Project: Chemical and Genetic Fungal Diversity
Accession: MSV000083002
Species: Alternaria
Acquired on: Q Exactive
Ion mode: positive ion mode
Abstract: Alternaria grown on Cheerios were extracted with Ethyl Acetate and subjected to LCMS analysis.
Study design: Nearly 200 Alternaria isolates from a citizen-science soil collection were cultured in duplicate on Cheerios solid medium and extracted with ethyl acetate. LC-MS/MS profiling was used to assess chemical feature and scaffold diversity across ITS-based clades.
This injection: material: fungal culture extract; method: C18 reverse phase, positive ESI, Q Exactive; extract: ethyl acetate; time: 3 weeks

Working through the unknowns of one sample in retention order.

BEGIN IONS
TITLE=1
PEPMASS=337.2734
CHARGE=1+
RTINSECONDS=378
337.2740 100 precursor
81.0699 56 C6H9+
95.0855 49 C7H11+
240.9668 49
67.0544 39 C5H7+
69.0700 32 C5H9+
109.1012 27 C8H13+
83.0855 24 C6H11+
55.0546 17 C4H7+
97.1012 17 C7H13+
93.0699 17 C7H9+
226.9512 17
121.1012 17
107.0855 16 C8H11+
57.0338 15 C3H5O+
123.1168 13 C9H15+
281.9935 11
79.0543 11 C6H7+
212.9719 10
119.0855 9 C9H11+
135.1169 9
133.1012 9
319.2277 9
263.2369 8 C18H31O+ (loss of C3H6O2)
62.0603 8
147.1169 7
105.0699 7 C8H9+
320.2589 7
END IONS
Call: Tentatively the lipid MG 18:2 (C21H38O4, [M+H-H2O]+).

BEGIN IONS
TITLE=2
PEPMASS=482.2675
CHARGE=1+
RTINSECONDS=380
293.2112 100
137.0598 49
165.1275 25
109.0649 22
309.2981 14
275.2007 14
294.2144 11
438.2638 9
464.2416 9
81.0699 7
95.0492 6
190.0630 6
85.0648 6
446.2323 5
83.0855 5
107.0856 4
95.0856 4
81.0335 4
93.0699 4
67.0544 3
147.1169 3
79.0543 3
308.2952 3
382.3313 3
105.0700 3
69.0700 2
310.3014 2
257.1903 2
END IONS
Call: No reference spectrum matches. No formula scored well. Fragments with one fitting formula: 165.1275 C11H17O+, 137.0598 C8H9O2+, 109.0649 C7H9O+, 95.0492 C6H7O+, 85.0648 C5H9O+, 81.0699 C6H9+.

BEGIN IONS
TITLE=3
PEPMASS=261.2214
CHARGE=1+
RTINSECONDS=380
261.2213 100 precursor
243.2107 64 C18H27+ (loss of H2O)
121.1012 20
135.1168 19
163.1481 17 C12H19+ (loss of C6H10O)
244.1698 16
81.0699 15 C6H9+ (loss of C12H20O)
149.1325 14 C11H17+ (loss of C7H12O)
95.0855 14 C7H11+ (loss of C11H18O)
107.0855 13 C8H11+ (loss of C10H18O)
173.1325 13 C13H17+ (loss of C5H12O)
93.0699 13 C7H9+ (loss of C11H20O)
161.1324 12 C12H17+ (loss of C6H12O)
147.1168 12
145.1011 12 C11H13+ (loss of C7H16O)
131.0856 11 C10H11+ (loss of C8H18O)
187.1481 10 C14H19+ (loss of C4H10O)
159.1169 10 C12H15+ (loss of C6H14O)
133.1012 10
109.1012 10 C8H13+ (loss of C10H16O)
177.1637 9 C13H21+ (loss of C5H8O)
244.2133 8
67.0543 8 C5H7+ (loss of C13H22O)
119.0855 8 C9H11+ (loss of C9H18O)
79.0542 6 C6H7+ (loss of C12H22O)
105.0699 6 C8H9+ (loss of C10H20O)
201.1638 6 C15H21+ (loss of C3H8O)
175.1482 5 C13H19+ (loss of C5H10O)
END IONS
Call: Tentatively the lipid FA 18:3 (C18H30O2, [M+H-H2O]+).

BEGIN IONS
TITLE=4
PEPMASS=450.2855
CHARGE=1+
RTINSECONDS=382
262.1803 100 C16H24NO2+ (loss of C9H16O4)
244.1697 75 C16H22NO+
263.1833 11
146.0601 11 C9H8NO+
164.0706 10 C9H10NO2+
245.1730 8
120.0444 7 C7H6NO+
138.0551 5 C7H8NO2+
109.1013 4 C8H13+
173.1175 3
67.0544 3
81.0699 3
139.1118 3
431.3163 3
95.0856 3
107.0855 3
160.0756 2
69.0701 2
83.0856 2
END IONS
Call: Ion formula probably C25H40NO6+. A better scan would help confirm this.

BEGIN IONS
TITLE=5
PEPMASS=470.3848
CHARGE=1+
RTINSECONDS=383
429.2997 100
470.3836 73 precursor
60.0447 69 C2H6NO+
216.1595 53 C11H22NO3+
97.0648 35 C6H9O+
298.2741 21 C18H36NO2+ (loss of C9H16O3)
280.2635 19 C18H34NO+ (loss of C9H18O4)
430.3031 18
269.1901 15
353.2474 14
198.1491 12 C11H20NO2+
173.1324 11 C13H17+
109.0648 11 C7H9O+
100.0757 11 C5H10NO+
95.0856 10 C7H11+
81.0699 10 C6H9+
109.1012 8 C8H13+
69.0700 7 C5H9+
411.2892 7
453.3037 7
67.0544 6 C5H7+
393.2786 6
215.1757 5
83.0855 5 C6H11+
203.1067 5 C13H15O2+
121.1012 5
107.0856 5 C8H11+
93.0699 4 C7H9+
END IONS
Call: Ion formula probably C27H52NO5+. A better scan would help confirm this.

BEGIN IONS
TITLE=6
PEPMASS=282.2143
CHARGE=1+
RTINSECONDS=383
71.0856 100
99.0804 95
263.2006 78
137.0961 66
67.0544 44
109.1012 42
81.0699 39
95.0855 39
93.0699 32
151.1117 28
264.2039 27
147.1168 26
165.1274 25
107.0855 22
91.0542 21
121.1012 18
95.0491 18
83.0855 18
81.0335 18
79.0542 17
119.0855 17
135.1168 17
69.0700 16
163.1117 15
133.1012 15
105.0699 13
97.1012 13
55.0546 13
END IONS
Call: Ion formula probably C17H29O3+. The selected precursor is its M+1 isotope peak.

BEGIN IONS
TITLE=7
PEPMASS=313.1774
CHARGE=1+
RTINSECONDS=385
313.1779 100 precursor
294.2145 33
277.2164 31
95.0856 19 C7H11+
71.0856 14 C5H11+
81.0699 14 C6H9+
296.2946 14
57.0702 13 C4H9+
121.1012 13
295.2284 12
67.0544 10 C5H7+
109.1012 9 C8H13+
273.0760 9
135.1169 8
93.0699 8 C7H9+
107.0856 8 C8H11+
69.0700 7 C5H9+
83.0855 7 C6H11+
125.0961 7 C8H13O+ (loss of C10H13NaO2)
85.1012 6 C6H13+
99.0805 6 C6H11O+
97.1012 6 C7H13+
276.2042 5
123.1168 5 C9H15+ (loss of C9H11NaO3)
55.0546 4 C4H7+
133.1011 4
141.1274 4 C9H17O+ (loss of C9H9NaO2)
151.1119 4 C10H15O+ (loss of C8H11NaO2)
END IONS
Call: Ion C18H26NaO3+, likely [M+Na]+ of C18H26O3; structure open. A better scan would help confirm this.

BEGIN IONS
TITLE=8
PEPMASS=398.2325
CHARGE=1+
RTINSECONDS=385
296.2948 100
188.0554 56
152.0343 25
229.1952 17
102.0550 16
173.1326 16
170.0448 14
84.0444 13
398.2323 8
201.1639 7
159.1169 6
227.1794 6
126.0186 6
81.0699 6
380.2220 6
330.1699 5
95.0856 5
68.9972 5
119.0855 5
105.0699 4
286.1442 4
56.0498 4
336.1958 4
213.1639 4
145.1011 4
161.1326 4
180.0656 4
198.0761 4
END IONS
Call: Ion C24H32NO4+, likely [M+H]+ of C24H31NO4; structure open. Some main peaks are unassigned, so the spectrum may be mixed.

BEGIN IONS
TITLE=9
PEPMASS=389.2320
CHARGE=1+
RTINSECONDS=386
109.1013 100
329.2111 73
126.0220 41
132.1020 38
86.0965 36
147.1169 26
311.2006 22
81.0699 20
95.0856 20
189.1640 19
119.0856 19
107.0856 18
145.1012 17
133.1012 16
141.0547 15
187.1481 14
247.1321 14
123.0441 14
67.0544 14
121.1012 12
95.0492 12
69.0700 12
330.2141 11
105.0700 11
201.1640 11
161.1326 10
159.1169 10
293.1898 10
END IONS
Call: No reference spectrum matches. No formula scored well. Mass differences fit C2H4O2 to 329.2111. Fragments with one fitting formula: 161.1326 C12H17+, 159.1169 C12H15+, 145.1012 C11H13+, 141.0547 C7H9O3+, 132.1020 C6H14NO2+, 123.0441 C7H7O2+, 119.0856 C9H11+, 109.1013 C8H13+, 107.0856 C8H11+, 105.0700 C8H9+, 95.0856 C7H11+, 95.0492 C6H7O+, 86.0965 C5H12N+, 81.0699 C6H9+, 69.0700 C5H9+, 67.0544 C5H7+. Often a marker: 86.0965 (leucine or isoleucine immonium); isomers are possible.

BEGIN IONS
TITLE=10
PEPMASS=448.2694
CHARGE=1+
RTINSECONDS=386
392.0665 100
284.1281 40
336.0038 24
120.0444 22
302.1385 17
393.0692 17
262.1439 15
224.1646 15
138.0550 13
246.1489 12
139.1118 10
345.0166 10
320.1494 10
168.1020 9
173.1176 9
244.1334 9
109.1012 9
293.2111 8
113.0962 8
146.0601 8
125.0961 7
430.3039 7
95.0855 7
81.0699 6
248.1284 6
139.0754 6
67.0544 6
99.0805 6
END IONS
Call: Ion formula probably C25H38NO6+. A better scan would help confirm this.

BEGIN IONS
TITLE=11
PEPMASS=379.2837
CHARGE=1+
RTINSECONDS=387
118.0863 100
72.0809 98
379.2863 56 precursor
81.0700 46 C6H9+
95.0856 46 C7H11+
109.1013 31 C8H13+
67.0544 29 C5H7+
263.2372 18 C18H31O+ (loss of C5H8O3)
93.0699 17 C7H9+
121.1012 16
320.2587 16
123.1169 16 C9H15+
107.0856 14 C8H11+
319.2247 13
69.0700 11 C5H9+
135.1170 10
83.0856 10 C6H11+
261.2214 10 C18H29O+ (loss of C5H10O3)
163.1482 10 C12H19+
55.0546 9 C4H7+
133.1013 9
117.0546 9 C5H9O3+
149.1326 9 C11H17+
147.1169 8
79.0543 8 C6H7+
137.1327 8 C10H17+
161.1327 8 C12H17+
332.2948 7
END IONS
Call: The ion is C23H39O4+. A better scan would help confirm this.

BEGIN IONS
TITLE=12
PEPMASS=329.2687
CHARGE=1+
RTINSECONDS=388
109.1012 100 C8H13+
81.0699 80 C6H9+
279.2319 79 C18H31O2+ (loss of CH6O2)
95.0856 76 C7H11+
74.0601 53
67.0544 49 C5H7+
147.1169 46
189.1639 43
311.2005 40
133.1012 35
119.0856 33 C9H11+
107.0855 32 C8H11+
159.1168 31 C12H15+ (loss of C7H22O4)
145.1012 28 C11H13+ (loss of C8H24O4)
123.0441 28 C7H7O2+
69.0700 27 C5H9+
83.0855 27 C6H11+
141.0546 27 C7H9O3+ (loss of C12H28O)
95.0492 26 C6H7O+
123.1168 25 C9H15+
113.0961 25 C7H13O+
125.0961 25 C8H13O+
201.1639 25
149.1324 24 C11H17+ (loss of C8H20O4)
187.1484 24
105.0700 23 C8H9+
121.1012 23
311.2718 21
END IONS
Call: Tentatively the lipid FA 19:1;O2 (C19H36O4, [M+H]+).

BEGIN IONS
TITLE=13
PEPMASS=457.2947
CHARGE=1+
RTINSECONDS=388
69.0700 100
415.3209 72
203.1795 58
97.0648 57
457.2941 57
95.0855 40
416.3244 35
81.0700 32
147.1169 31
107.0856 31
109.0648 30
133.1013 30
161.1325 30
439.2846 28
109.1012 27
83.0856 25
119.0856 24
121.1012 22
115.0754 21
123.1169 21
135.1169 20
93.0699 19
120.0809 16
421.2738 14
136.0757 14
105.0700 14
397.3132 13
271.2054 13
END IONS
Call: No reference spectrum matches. No formula scored well. Mass differences fit H2O to 439.2846, 2 H2O to 421.2738. Fragments with one fitting formula: 161.1325 C12H17+, 136.0757 C8H10NO+, 123.1169 C9H15+, 120.0809 C8H10N+, 119.0856 C9H11+, 115.0754 C6H11O2+, 109.1012 C8H13+, 109.0648 C7H9O+, 107.0856 C8H11+, 105.0700 C8H9+, 97.0648 C6H9O+, 95.0855 C7H11+, 93.0699 C7H9+, 83.0856 C6H11+, 81.0700 C6H9+, 69.0700 C5H9+. Often a marker: 120.0809 (phenylalanine immonium); isomers are possible.

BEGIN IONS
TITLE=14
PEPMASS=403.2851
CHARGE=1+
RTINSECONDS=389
311.2733 100 C23H35+ (loss of C2H4O4)
342.2402 34
329.2839 31 C23H37O+ (loss of C2H2O3)
149.1326 28 C11H17+
81.0699 24 C6H9+
95.0856 24 C7H11+
107.0856 21 C8H11+
135.1169 20
163.1481 19 C12H19+
121.1013 19
385.1994 19
201.1641 17 C15H21+
367.1881 17
312.2770 16
343.2434 16
109.1013 15 C8H13+
359.2943 15 C24H39O2+ (loss of CO2)
147.1169 15
161.1326 14 C12H17+
175.1482 14 C13H19+
123.1169 14 C9H15+
257.2265 13 C19H29+ (loss of C6H10O4)
93.0700 13 C7H9+
189.1639 12 C14H21+
159.1169 12 C12H15+
187.1481 12 C14H19+
137.0459 12
69.0701 11 C5H9+
END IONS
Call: Ion C25H39O4+, likely [M+H]+ of C25H38O4; structure open. Likely class: Steroids and steroid derivatives.

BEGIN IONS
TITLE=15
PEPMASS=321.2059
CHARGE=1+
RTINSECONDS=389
321.2069 100 precursor
159.0804 86 C11H11O+ (loss of C8H18O3)
289.1798 52 C18H25O3+ (loss of CH4O)
271.1694 40 C18H23O2+ (loss of CH6O2)
119.0855 35 C9H11+
81.0699 34 C6H9+
220.1695 33
95.0856 32 C7H11+
57.0338 32 C3H5O+
97.1012 28 C7H13+
161.0961 26 C11H13O+ (loss of C8H16O3)
107.0855 26 C8H11+
93.0699 25 C7H9+
109.0648 25 C7H9O+
67.0544 24 C5H7+
125.0962 23 C8H13O+ (loss of C11H16O3)
135.0804 23 C9H11O+ (loss of C10H18O3)
303.1961 22 C19H27O3+ (loss of H2O)
303.2327 22
105.0700 22 C8H9+
109.1012 21 C8H13+
83.0855 21 C6H11+
121.1012 20
91.0542 19 C7H7+
137.0598 19 C8H9O2+ (loss of C11H20O2)
253.1586 19 C18H21O+ (loss of CH8O3)
79.0543 18 C6H7+
133.1012 18
END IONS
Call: Tentatively the lipid FA 18:5;O2 methyl ester (C19H28O4, [M+H]+).
